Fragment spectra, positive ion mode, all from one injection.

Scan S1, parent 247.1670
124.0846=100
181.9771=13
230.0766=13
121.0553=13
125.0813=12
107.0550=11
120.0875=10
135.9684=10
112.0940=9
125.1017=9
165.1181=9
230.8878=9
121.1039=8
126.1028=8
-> Tentative composition C12H19N6+. Some main peaks are unassigned, so the spectrum may be mixed. RT = 510 s

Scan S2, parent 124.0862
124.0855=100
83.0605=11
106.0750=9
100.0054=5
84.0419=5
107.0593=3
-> Tentative composition C6H10N3+. RT = 450 s

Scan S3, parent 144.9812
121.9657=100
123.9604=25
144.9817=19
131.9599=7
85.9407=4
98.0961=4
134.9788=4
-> Reads as inorganic or metal-containing ion. RT = 531 s

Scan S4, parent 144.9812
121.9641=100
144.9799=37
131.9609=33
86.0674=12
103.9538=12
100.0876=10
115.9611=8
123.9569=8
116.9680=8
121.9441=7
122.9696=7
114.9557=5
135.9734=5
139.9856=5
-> Reads as inorganic or metal-containing ion. RT = 499 s

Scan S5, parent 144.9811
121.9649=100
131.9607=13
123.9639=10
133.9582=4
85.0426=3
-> Reads as inorganic or metal-containing ion. RT = 565 s

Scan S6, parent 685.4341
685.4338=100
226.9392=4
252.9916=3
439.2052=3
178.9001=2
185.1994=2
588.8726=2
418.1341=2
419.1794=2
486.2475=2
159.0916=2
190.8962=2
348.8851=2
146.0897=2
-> Tentative composition C42H63NaO4P+. This ion alone may not settle the call. RT = 594 s

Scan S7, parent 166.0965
166.0974=100 C8H12N3O+ precursor
124.0856=95 C6H10N3+ (loss of C2H2O)
108.0431=10 C6H6NO+ (loss of C2H6N2)
124.1336=9
125.0660=9
148.0881=7
119.9621=6
115.9645=6
111.0670=5
121.0748=5 C7H9N2+ (loss of CH3NO)
126.0631=4
147.0367=4
-> Ion C8H12N3O+, likely [M+H]+ of C8H11N3O; structure open. Class: Organonitrogen compounds. This scan alone may not settle the call. RT = 524 s

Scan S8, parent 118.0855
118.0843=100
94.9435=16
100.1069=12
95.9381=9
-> Tentative composition C5H12NO2+. RT = 518 s

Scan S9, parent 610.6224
565.5661=100 C36H73N2O2+ (loss of C2H7N)
282.2787=73 C18H36NO+
310.3110=69
566.5676=39
327.3388=17
299.3038=17 C18H39N2O+
281.2990=16
309.3252=14 C20H41N2+
283.2844=11
311.3115=11
328.3340=8
190.8993=7
567.5707=5
311.3385=4
-> Tentative composition C38H80N3O2+. This ion alone may not settle the call. RT = 575 s

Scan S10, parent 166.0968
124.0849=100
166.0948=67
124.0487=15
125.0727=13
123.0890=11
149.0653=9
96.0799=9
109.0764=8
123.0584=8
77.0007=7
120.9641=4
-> Precursor loses C2H2O to 124.0849, C3H6 to 124.0487. By mass alone: 109.0764 C6H9N2+, 96.0799 C6H10N+. Formula: undetermined. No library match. RT = 493 s

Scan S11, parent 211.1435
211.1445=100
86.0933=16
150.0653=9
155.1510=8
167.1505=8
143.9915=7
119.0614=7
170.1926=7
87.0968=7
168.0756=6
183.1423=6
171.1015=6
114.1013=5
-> Composition C11H19N2O2+; not identified further. This scan alone may not settle the call. RT = 545 s

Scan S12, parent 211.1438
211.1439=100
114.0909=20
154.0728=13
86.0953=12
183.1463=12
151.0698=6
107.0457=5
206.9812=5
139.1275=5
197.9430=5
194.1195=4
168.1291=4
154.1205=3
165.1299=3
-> Likely Cyclo(proline-leucine), CC(C)CC1NC(=O)C2CCCN2C1=O or a close isomer (C11H18N2O2, [M+H]+). RT = 513 s

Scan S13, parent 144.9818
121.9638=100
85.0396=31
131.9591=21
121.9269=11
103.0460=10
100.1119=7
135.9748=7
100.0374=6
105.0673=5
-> Tentative composition C5H2N2NaS+. Some main peaks are unassigned, so the spectrum may be mixed. RT = 474 s

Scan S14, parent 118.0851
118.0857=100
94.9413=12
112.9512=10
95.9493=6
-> Reads as inorganic or metal-containing ion. This scan alone may not settle the call. RT = 485 s

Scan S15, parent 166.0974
166.0965=100 C8H12N3O+ precursor
124.0860=78 C6H10N3+ (loss of C2H2O)
148.0875=17
125.0770=11
83.0583=11
84.0437=8 C4H6NO+ (loss of C4H6N2)
121.0722=7
147.0840=7
120.0801=6
149.0823=6
123.0850=5
-> Ion C8H12N3O+, likely [M+H]+ of C8H11N3O; structure open. Class: Organonitrogen compounds. This scan alone may not settle the call. RT = 557 s.
Chance of each structure for C8H11N3O [M+H]+: N-(2,5-dimethylpyrimidin-4-yl)acetamide, CC(=O)Nc1nc(C)ncc1C (in silico) 0.06; N-(2,6-dimethylpyrimidin-4-yl)acetamide, CC(=O)Nc1cc(C)nc(C)n1 (in silico) 0.05; N-(4,6-dimethylpyrimidin-2-yl)acetamide, CC(=O)Nc1nc(C)cc(C)n1 0.05; something else 0.84

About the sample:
Species: Escherichia coli
Instrument: maXis 4G
Run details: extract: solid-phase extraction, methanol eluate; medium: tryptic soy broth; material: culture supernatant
Data set: AMG Bloom Attack
